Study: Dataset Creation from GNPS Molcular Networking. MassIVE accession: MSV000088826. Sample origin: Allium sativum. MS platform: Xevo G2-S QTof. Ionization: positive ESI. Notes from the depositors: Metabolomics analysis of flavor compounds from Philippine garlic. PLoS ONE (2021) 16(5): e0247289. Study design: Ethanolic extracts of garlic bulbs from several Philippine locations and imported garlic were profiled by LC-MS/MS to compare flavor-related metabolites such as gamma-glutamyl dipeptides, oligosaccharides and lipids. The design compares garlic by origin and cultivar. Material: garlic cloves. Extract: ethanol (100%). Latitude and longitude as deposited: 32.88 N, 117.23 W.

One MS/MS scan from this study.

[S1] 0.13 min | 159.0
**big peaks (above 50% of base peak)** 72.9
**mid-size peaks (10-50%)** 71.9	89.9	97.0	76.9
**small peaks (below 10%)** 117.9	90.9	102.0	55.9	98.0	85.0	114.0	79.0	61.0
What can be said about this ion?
Likely inorganic or metal-containing ion. A better scan would help confirm this.
